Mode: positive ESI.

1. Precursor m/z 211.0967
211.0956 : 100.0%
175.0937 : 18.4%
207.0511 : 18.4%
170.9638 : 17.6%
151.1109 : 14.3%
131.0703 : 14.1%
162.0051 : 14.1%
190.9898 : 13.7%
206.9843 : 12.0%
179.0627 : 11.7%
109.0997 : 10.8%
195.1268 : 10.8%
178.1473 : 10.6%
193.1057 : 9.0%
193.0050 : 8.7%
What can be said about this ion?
Ion formula probably C11H15O4+. A better scan would help confirm this. Elutes at 3.1 min.

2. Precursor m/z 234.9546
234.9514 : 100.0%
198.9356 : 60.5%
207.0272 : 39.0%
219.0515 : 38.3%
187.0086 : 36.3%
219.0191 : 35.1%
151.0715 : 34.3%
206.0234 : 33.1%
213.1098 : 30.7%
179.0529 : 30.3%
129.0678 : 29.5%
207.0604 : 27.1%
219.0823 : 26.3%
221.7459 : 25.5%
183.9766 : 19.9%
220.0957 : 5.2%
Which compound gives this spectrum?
Likely inorganic or metal-containing ion. A better scan would help confirm this. Estimated probability 0.65. Elutes at 1.2 min.

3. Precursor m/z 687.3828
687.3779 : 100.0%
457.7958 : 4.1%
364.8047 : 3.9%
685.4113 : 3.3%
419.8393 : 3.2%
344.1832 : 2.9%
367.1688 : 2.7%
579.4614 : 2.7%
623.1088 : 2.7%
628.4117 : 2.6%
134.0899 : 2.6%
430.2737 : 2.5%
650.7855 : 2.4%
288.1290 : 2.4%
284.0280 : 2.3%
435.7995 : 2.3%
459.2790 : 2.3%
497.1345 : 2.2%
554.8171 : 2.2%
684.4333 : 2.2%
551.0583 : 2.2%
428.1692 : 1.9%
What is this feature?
Ion formula probably C29H60NaO16+. Another ion of the same compound would help confirm this. Elutes at 3.0 min.

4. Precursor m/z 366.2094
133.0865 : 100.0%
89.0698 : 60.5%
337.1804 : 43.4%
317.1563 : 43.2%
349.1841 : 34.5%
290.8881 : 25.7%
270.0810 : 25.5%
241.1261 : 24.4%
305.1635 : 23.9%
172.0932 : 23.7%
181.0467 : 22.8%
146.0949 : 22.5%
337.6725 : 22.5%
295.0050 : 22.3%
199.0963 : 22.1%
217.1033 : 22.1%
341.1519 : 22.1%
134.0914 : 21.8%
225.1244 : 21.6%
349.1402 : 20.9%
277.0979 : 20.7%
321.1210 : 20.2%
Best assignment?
Neutral losses: NH3 to 349.1841. Small ions: 89.0698 C3H9N2O+. Formula: undetermined. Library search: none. Elutes at 3.0 min.

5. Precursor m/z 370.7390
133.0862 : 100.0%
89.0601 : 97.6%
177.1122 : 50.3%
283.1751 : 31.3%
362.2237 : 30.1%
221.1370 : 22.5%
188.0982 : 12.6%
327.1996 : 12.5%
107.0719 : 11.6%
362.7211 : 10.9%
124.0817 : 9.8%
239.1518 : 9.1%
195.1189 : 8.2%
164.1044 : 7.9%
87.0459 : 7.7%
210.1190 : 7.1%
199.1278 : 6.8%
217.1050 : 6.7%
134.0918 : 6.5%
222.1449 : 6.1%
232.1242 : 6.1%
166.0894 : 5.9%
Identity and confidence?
Small ions: 89.0601 C4H9O2+, 87.0459 C4H7O2+. Often a marker: 89.0601 (polyethylene glycol unit); isomers are possible. Formula: undetermined. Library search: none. Elutes at 3.2 min.

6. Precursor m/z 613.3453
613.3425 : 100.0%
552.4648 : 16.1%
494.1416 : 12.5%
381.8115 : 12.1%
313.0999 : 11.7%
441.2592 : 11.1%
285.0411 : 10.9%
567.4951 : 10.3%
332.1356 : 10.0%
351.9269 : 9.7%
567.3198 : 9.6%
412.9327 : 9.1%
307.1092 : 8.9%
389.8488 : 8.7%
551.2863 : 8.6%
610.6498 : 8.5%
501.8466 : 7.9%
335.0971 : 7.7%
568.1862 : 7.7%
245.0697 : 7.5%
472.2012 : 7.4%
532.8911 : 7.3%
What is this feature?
Ion formula probably C26H54NaO14+. Another ion of the same compound would help confirm this. Elutes at 3.0 min.

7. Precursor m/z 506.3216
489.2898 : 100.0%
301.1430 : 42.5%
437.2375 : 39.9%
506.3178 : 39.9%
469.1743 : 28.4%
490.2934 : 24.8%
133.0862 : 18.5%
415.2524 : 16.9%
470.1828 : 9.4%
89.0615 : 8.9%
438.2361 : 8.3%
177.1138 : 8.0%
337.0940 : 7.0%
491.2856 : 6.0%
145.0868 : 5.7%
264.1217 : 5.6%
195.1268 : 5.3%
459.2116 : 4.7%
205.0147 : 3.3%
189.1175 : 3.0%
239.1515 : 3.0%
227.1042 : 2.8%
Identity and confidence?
Ion formula C21H48NO12+; adduct and structure open. A better scan would help confirm this. Elutes at 2.6 min.

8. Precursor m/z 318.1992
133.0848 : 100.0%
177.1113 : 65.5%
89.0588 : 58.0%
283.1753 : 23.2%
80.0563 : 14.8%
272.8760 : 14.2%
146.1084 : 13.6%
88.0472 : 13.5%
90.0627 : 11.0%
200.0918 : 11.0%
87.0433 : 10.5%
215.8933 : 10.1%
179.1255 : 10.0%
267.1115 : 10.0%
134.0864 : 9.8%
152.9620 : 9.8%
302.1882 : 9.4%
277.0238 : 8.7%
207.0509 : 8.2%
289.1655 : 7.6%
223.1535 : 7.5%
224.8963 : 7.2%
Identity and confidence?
Small ions: 89.0588 C4H9O2+, 87.0433 C4H7O2+. Often a marker: 89.0588 (polyethylene glycol unit); isomers are possible. Formula: undetermined. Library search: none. Elutes at 3.0 min.

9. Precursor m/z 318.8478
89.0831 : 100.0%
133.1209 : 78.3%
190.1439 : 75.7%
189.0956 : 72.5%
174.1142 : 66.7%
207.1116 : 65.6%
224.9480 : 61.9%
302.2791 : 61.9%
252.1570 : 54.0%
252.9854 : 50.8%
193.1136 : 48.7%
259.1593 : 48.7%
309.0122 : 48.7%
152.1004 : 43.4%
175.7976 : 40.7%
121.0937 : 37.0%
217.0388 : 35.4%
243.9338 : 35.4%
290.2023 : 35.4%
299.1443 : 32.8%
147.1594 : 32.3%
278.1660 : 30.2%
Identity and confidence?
Formula: undetermined. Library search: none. Elutes at 3.4 min.

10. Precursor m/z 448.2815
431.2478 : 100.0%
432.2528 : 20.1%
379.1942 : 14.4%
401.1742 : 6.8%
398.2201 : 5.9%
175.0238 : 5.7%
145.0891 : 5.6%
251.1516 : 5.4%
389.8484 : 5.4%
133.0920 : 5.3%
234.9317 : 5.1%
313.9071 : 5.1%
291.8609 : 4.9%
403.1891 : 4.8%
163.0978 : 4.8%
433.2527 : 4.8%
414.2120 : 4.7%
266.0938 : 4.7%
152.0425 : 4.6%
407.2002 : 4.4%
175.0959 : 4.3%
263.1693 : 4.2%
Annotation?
Formula candidates: C22H43NO6P+ (50% of fragment height). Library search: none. Elutes at 2.3 min.

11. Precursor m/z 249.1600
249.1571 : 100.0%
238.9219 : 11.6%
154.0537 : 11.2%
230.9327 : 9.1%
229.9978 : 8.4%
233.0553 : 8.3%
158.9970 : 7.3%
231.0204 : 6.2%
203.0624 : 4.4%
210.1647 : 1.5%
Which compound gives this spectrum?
Ion formula probably C12H22N2NaO2+. A better scan would help confirm this. Elutes at 1.3 min.

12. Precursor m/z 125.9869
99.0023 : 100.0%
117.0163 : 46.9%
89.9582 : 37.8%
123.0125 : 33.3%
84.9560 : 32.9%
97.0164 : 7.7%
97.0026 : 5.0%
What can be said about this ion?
Likely inorganic or metal-containing ion. A better scan would help confirm this. Estimated probability 0.57. Elutes at 1.5 min.

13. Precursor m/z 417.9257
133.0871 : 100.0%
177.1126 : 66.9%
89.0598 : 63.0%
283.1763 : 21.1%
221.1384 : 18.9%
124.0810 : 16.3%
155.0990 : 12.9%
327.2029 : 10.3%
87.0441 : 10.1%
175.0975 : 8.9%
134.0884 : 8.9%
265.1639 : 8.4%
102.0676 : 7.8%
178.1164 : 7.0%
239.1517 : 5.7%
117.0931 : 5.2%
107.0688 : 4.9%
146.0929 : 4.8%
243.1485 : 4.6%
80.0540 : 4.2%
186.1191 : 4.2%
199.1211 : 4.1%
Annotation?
Small ions: 89.0598 C4H9O2+, 87.0441 C4H7O2+. Often a marker: 89.0598 (polyethylene glycol unit); isomers are possible. Formula: undetermined. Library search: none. Elutes at 3.7 min.

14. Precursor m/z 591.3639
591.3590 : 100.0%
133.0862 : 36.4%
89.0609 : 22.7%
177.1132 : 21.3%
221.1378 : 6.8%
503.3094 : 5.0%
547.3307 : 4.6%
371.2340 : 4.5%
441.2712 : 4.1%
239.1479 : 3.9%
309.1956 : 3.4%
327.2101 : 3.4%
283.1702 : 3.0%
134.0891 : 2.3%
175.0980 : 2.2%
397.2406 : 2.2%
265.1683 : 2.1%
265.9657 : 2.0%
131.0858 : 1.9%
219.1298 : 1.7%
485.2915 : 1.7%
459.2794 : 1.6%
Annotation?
[M+H]+ of C26H54O14, probably HO-PEG13-OH, OCCOCCOCCOCCOCCOCCOCCOCCOCCOCCOCCOCCOCCO. Likely class: Organooxygen compounds. Estimated probability 0.89. Elutes at 3.0 min.
Peak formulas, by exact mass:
  89.0609 = C4H9O2+ (piece *CCOCCO)
  131.0858 = C10H11+
  133.0862 = C6H13O3+ (piece *CCOCCOCCO)
  175.0980 = C8H15O4+
  177.1132 = C8H17O4+ (piece *CCOCCOCCOCCO)
  221.1378 = C10H21O5+ (piece *CCOCCOCCOCCOCCO)
  239.1479 = C10H23O6+ (piece *OCCOCCOCCOCCOCCO)
  283.1702 = C19H23O2+
  397.2406 = C18H37O9+ (piece *CCOCCOCCOCCOCCOCCOCCOCCOCCO)
  441.2712 = C20H41O10+ (piece *CCOCCOCCOCCOCCOCCOCCOCCOCCOCCO)
  459.2794 = C20H43O11+ (piece *OCCOCCOCCOCCOCCOCCOCCOCCOCCOCCO)
  485.2915 = C22H45O11+ (piece *CCOCCOCCOCCOCCOCCOCCOCCOCCOCCOCCO)
  503.3094 = C22H47O12+ (piece *OCCOCCOCCOCCOCCOCCOCCOCCOCCOCCOCCO)
  547.3307 = C24H51O13+
  591.3590 = precursor
Possible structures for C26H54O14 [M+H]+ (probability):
  0.89 HO-PEG13-OH, OCCOCCOCCOCCOCCOCCOCCOCCOCCOCCOCCOCCOCCO
  0.11 not listed

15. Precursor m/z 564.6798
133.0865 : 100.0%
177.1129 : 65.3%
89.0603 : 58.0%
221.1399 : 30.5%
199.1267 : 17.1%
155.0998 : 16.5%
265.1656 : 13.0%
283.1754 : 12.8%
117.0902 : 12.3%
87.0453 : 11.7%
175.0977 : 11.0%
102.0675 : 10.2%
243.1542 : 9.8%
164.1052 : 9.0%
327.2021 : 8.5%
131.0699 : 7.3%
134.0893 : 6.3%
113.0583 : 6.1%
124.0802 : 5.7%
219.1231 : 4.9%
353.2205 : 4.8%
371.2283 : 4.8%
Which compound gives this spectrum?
Small ions: 89.0603 C4H9O2+, 87.0453 C4H7O2+. Often a marker: 89.0603 (polyethylene glycol unit); isomers are possible. Formula: undetermined. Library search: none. Elutes at 3.9 min.

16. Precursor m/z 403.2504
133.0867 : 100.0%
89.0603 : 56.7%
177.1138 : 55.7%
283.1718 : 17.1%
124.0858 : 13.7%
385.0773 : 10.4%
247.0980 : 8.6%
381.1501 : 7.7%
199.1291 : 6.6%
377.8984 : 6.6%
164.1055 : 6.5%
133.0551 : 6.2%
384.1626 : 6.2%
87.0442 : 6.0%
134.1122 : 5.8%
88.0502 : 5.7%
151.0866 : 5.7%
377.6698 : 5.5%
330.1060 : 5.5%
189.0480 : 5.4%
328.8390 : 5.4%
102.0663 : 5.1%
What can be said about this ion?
Small ions: 89.0603 C4H9O2+, 87.0442 C4H7O2+. Often a marker: 89.0603 (polyethylene glycol unit); isomers are possible. Formula: undetermined. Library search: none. Elutes at 3.6 min.

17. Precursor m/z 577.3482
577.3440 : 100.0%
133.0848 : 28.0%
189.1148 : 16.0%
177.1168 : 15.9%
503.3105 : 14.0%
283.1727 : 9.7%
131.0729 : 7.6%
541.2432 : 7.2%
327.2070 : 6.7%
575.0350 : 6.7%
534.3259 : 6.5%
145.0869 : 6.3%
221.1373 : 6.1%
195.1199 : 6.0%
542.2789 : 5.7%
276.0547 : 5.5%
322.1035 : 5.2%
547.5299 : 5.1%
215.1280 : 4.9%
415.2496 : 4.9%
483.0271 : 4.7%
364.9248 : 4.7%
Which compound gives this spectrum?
Ion formula probably C25H53O14+. A better scan would help confirm this. Elutes at 2.8 min.

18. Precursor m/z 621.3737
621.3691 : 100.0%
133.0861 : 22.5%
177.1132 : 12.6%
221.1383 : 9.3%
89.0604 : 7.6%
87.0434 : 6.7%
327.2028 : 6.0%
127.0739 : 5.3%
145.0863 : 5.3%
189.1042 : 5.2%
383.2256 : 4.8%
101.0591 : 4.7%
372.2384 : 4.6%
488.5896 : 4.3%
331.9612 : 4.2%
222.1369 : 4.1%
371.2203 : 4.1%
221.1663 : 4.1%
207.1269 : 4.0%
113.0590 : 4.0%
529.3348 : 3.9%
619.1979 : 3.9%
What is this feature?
Small ions: 89.0604 C4H9O2+, 87.0434 C4H7O2+. Often a marker: 89.0604 (polyethylene glycol unit); isomers are possible. Formula: undetermined. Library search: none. Elutes at 2.9 min.

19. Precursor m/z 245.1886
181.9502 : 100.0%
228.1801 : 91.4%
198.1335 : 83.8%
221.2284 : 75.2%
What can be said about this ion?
Ion formula C12H25N2O3+; adduct and structure open. A better scan would help confirm this. Elutes at 2.3 min.

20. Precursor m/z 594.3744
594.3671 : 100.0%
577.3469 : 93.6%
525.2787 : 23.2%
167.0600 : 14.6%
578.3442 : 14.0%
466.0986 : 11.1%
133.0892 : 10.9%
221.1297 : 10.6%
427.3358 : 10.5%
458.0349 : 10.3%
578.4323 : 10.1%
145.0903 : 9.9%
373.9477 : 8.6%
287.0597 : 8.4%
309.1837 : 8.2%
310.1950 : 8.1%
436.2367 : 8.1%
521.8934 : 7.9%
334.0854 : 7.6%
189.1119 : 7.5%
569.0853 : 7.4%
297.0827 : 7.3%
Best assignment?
Likely formula C25H52O14 ([M+NH4]+, ion C25H56NO14+). A better scan would help confirm this. Estimated probability 0.81. Elutes at 2.8 min.
Peak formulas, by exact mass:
  189.1119 = C9H17O4+
  287.0597 = C8H15O11+
  297.0827 = C10H17O10+
  309.1837 = C21H25O2+
  577.3469 = C25H53O14+
  578.3442 = C24H52NO14+
  594.3671 = precursor

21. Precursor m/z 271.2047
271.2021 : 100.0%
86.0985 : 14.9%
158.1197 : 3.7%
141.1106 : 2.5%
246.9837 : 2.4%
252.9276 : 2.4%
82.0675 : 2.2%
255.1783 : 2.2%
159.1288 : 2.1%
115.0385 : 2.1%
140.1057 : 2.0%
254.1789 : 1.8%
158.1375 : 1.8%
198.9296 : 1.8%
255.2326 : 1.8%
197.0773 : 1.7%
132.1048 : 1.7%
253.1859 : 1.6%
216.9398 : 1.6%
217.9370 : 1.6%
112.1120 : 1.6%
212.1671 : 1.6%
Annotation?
Ion formula probably C14H27N2O3+. A better scan would help confirm this. Elutes at 2.4 min.

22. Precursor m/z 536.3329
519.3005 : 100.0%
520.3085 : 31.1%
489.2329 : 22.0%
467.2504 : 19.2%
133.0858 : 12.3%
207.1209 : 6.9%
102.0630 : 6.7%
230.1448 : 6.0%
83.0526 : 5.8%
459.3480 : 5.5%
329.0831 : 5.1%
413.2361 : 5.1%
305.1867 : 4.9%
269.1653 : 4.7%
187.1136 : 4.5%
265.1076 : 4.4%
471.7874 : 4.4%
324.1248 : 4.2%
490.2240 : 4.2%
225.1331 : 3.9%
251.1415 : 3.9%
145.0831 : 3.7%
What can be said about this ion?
Formula candidates: C26H51NO8P+ (63% of fragment height). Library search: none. Elutes at 2.5 min.

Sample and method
Source: Homo sapiens
MS platform: maXis
Study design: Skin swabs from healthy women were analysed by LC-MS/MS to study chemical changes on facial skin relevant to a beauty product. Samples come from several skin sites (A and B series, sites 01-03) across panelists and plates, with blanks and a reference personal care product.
Method: C18 reverse phase, ESI positive, maXis
Clinical group: healthy
Extract: ethanol-water 1:1
Material: facial skin swab
Title: Shiseido skin samples
